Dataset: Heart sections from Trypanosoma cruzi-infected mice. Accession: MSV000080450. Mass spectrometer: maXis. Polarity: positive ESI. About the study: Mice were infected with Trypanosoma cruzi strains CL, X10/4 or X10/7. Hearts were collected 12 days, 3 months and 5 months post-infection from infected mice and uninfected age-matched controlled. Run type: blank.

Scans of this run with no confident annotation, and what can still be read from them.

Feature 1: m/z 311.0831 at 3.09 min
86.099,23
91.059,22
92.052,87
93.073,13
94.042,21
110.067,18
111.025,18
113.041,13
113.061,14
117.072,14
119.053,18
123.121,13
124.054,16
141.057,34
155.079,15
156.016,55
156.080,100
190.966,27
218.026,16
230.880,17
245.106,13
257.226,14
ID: Tentatively Sulfadimethoxine, COc1cc(NS(=O)(=O)c2ccc(N)cc2)nc(OC)n1 (C12H14N4O4S, [M+H]+). Likely class: Benzene and substituted derivatives.
Possible structures for C12H14N4O4S [M+H]+ (probability): Sulfadimethoxine, COc1cc(NS(=O)(=O)c2ccc(N)cc2)nc(OC)n1 0.70 | Sulfadoxine, COc1ncnc(NS(=O)(=O)c2ccc(N)cc2)c1OC 0.10 | sulphamoprine, COc1cc(OC)nc(NS(=O)(=O)c2ccc(N)cc2)n1 0.09 | not listed 0.11
Peak assignments: 245.106: C12H13N4O2+ (H2O2S lost) | 156.080: C11H10N+ (CH5N3O4S lost) | 119.053: C5H11OS+ (C7H4N4O3 lost) | 113.061: C6H9O2+ (C6H6N4O2S lost) | 111.025: C6H7S+ | 92.052: C3H10NS+ | 91.059: C4H11S+

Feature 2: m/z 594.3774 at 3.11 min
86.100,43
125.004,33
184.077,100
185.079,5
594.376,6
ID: Likely the lipid PC 21:1;O (C29H57NO9P, [M]+).

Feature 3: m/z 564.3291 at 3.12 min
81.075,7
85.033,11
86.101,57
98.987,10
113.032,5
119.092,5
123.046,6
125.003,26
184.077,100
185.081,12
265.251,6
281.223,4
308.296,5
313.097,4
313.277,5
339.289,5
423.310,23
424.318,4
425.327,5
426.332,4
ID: Ion formula probably C27H51NO9P+. Likely class: Glycerophospholipids.
Peak assignments: 425.327: C25H45O5+ (C2H6NO4P lost) | 424.318: C21H47NO5P+ (C6H4O4 lost) | 423.310: C25H43O5+ (C2H8NO4P lost) | 339.289: C21H39O3+ | 308.296: C20H38NO+ | 281.223: C14H34O3P+ | 265.251: C18H33O+ | 123.046: C7H7O2+

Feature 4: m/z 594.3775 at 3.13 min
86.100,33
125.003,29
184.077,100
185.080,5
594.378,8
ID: Likely the lipid PC 21:1;O (C29H57NO9P, [M]+).

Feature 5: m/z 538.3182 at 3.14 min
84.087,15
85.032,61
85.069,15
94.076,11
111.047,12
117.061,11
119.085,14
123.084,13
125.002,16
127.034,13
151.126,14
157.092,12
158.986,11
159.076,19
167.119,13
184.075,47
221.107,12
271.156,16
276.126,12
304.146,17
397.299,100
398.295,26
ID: Ion formula probably C25H49NO9P+. A better scan would help confirm this.
Peak assignments: 397.299: C23H41O5+ (C2H8NO4P lost) | 276.126: C15H18NO4+ | 271.156: C14H23O5+ | 158.986: C5H4O4P+ | 119.085: C9H11+

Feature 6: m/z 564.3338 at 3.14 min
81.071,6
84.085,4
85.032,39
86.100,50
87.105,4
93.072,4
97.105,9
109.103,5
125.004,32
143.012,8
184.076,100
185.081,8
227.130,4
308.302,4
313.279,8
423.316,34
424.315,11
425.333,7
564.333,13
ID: Ion formula probably C27H51NO9P+. Likely class: Glycerophospholipids.
Peak assignments: 564.333: C27H51NO9P+ precursor | 424.315: C21H47NO5P+ (C6H4O4 lost) | 423.316: C25H43O5+ (C2H8NO4P lost) | 81.071: C6H9+

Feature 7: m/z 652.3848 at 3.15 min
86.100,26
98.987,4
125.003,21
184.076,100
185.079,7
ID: Ion formula probably C31H59NO11P+.

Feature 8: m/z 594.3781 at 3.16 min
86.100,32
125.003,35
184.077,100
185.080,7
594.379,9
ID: Likely the lipid PC 21:1;O (C29H57NO9P, [M]+).

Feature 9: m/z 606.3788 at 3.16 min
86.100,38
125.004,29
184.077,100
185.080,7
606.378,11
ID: Tentatively the lipid PC 22:2;O (C30H56NO9P, [M+H]+).

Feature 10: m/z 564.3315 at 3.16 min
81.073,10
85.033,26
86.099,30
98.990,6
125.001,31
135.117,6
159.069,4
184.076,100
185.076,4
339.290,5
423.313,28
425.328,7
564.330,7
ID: Ion formula probably C27H51NO9P+. Likely class: Glycerophospholipids.
Peak assignments: 564.330: C27H51NO9P+ precursor | 425.328: C25H45O5+ (C2H6NO4P lost) | 423.313: C25H43O5+ (C2H8NO4P lost) | 339.290: C21H39O3+ | 135.117: C10H15+

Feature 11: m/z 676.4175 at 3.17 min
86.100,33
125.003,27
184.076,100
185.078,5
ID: Likely the lipid PC 26:3;O2 (C34H62NO10P, [M+H]+). A better scan would help confirm this.

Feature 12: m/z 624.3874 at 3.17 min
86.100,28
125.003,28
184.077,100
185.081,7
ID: Tentatively the lipid PC 22:1;O2 (C30H58NO10P, [M+H]+).

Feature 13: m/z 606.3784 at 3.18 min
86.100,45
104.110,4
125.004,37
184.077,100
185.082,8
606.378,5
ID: Tentatively the lipid PC 22:2;O (C30H56NO9P, [M+H]+).

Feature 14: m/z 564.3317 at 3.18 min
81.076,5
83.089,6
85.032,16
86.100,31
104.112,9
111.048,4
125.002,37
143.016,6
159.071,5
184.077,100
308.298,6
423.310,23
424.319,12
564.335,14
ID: Ion formula probably C27H51NO9P+. Likely class: Glycerophospholipids. A better scan would help confirm this.
Peak assignments: 564.335: C27H51NO9P+ precursor | 424.319: C21H47NO5P+ (C6H4O4 lost) | 423.310: C25H43O5+ (C2H8NO4P lost) | 308.298: C20H38NO+

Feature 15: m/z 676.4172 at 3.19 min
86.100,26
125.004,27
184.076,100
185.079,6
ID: Tentatively the lipid PC 26:3;O2 (C34H62NO10P, [M+H]+).

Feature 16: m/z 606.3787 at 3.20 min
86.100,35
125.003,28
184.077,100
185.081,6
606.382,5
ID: Tentatively the lipid PC 22:2;O (C30H56NO9P, [M+H]+).

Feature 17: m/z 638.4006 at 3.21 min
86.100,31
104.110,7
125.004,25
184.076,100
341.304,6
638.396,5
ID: Tentatively the lipid PC 23:1;O2 (C31H60NO10P, [M+H]+).
Peak assignments: 638.396: C31H61NO10P+ precursor | 341.304: C21H41O3+

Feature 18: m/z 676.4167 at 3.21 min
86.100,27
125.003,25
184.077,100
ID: Tentatively the lipid PC 26:3;O2 (C34H62NO10P, [M+H]+).

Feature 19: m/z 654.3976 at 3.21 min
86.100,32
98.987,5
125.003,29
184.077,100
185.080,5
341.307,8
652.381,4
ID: Ion formula probably C31H61NO11P+. This ion alone may not settle the call.
Peak assignments: 341.307: C21H41O3+

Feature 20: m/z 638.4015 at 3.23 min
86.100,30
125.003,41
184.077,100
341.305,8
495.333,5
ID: Tentatively the lipid PC 23:1;O2 (C31H60NO10P, [M+H]+).
Peak assignments: 495.333: C28H47O7+ (C3H14NO3P lost) | 341.305: C21H41O3+

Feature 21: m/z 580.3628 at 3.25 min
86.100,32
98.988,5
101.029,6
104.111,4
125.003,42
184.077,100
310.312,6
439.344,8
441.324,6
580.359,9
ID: Ion formula probably C28H55NO9P+. Likely class: Glycerophospholipids. A better scan would help confirm this.
Peak assignments: 580.359: C28H55NO9P+ precursor | 441.324: C25H45O6+ (C3H10NO3P lost) | 439.344: C26H47O5+ (C2H8NO4P lost) | 310.312: C20H40NO+

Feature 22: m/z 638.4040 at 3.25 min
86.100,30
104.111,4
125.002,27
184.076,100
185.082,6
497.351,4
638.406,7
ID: Tentatively the lipid PC 23:1;O2 (C31H60NO10P, [M+H]+).
Peak assignments: 638.406: C31H61NO10P+ precursor | 497.351: C28H49O7+ (C3H12NO3P lost)
